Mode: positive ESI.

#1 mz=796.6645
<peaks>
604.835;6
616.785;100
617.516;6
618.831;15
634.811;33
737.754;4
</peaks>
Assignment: The ion is C47H90NO8+. This scan alone may not settle the call. Much of the strong signal is not assigned to this ion. It comes off at 62.4 min.

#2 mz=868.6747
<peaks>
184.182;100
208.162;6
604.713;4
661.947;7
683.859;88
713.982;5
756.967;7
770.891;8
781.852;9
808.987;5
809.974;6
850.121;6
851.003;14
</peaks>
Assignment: Ion formula probably C50H95NO8P+. This scan alone may not settle the call. It comes off at 62.6 min.

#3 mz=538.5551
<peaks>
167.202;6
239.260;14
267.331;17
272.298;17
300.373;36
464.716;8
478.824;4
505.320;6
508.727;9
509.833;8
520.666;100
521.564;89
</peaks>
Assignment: Ion formula probably C35H72NO2+. It comes off at 62.5 min.

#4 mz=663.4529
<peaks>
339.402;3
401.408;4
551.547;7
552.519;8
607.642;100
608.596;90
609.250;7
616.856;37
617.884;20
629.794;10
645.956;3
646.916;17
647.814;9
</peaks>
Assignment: Ion formula probably C42H64O4P+. This scan alone may not settle the call. Much of the strong signal is not assigned to this ion. It comes off at 62.5 min.

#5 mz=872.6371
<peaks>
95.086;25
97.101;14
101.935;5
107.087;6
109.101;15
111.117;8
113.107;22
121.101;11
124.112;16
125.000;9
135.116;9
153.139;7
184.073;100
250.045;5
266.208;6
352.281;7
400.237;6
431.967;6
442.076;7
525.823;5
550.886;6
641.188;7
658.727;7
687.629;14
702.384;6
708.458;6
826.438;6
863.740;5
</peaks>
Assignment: C48H91NO10P+; most likely C48H90NO10P as [M+H]+. No structure assigned. Class: Glycerophospholipids. (p = 0.91). It comes off at 62.4 min.
Peak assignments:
687.629: C45H83O4+
184.073: C5H15NO4P+
135.116: C10H15+
125.000: C2H6O4P+
124.112: C8H14N+
121.101: C9H13+
111.117: C8H15+
109.101: C8H13+
97.101: C7H13+
95.086: C7H11+

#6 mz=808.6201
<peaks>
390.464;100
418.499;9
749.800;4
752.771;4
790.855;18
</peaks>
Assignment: Ion formula probably C47H87NO7P+. This scan alone may not settle the call. Much of the strong signal is not assigned to this ion. It comes off at 62.4 min.

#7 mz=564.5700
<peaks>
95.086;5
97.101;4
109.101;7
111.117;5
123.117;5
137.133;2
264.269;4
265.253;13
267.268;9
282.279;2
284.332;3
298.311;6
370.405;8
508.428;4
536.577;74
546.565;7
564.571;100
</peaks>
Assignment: C37H74NO2+; most likely C37H73NO2 as [M+H]+. No structure assigned. (p = 0.86). It comes off at 62.5 min.
Peak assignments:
564.571: precursor
536.577: C36H74NO+
370.405: C24H52NO+
298.311: C19H40NO+
267.268: C18H35O+
265.253: C18H33O+
264.269: C18H34N+
123.117: C9H15+
111.117: C8H15+
109.101: C8H13+
97.101: C7H13+
95.086: C7H11+

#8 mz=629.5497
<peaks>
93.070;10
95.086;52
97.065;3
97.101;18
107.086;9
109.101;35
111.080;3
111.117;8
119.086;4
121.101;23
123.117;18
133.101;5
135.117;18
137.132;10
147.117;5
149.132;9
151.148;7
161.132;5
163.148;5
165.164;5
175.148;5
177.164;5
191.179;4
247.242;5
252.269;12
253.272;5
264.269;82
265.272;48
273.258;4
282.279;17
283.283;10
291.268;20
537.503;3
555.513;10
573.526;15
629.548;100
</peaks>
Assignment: Likely inorganic or metal-containing ion. This scan alone may not settle the call. (p = 0.77). It comes off at 62.6 min.

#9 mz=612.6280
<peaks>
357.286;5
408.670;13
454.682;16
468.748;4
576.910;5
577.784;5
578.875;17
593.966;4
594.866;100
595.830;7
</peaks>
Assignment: Ion formula probably C39H82NO3+. This scan alone may not settle the call. Much of the strong signal is not assigned to this ion. It comes off at 62.4 min.

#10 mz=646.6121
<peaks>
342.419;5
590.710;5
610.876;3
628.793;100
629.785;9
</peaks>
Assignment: The ion is C42H80NO3+. This scan alone may not settle the call. Much of the strong signal is not assigned to this ion. It comes off at 62.7 min.

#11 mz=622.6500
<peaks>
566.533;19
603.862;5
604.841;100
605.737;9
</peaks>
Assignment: Likely inorganic or metal-containing ion. This scan alone may not settle the call. (p = 0.78). It comes off at 62.5 min.

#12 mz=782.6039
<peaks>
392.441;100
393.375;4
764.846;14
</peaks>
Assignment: Ion formula probably C45H85NO7P+. It comes off at 62.7 min.

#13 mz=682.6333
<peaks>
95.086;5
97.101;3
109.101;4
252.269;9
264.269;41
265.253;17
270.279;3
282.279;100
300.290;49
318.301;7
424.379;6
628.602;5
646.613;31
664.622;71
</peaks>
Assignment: A weak lead: Cer 42:1;O4, C42H83NO5, [M+H]+. (p = 0.55). It comes off at 62.3 min.
Peak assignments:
664.622: C42H82NO4+
646.613: C42H80NO3+
628.602: C42H78NO2+
424.379: C26H50NO3+
318.301: C18H40NO3+
300.290: C18H38NO2+
282.279: C18H36NO+
265.253: C18H33O+
264.269: C18H34N+
252.269: C17H34N+
109.101: C8H13+
95.086: C7H11+

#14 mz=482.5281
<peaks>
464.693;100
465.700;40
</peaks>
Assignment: The ion is C32H68NO+. This scan alone may not settle the call. It comes off at 62.3 min.

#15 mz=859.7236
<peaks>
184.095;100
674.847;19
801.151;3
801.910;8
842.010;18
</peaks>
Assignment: Ion formula probably C49H100N2O7P+. This scan alone may not settle the call. It comes off at 62.4 min.

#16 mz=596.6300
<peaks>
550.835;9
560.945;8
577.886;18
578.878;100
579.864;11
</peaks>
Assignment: Ion formula probably C39H82NO2+. This scan alone may not settle the call. It comes off at 62.3 min.

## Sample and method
Sample origin: Homo sapiens
Acquired on: LTQ Orbitrap Velos
Run details: method: lipidomics LC-MS/MS positive mode, HSS T3 column, LTQ Orbitrap Velos; material: primary human airway epithelial cells; treatment: mock infection; time: 24 h
Title: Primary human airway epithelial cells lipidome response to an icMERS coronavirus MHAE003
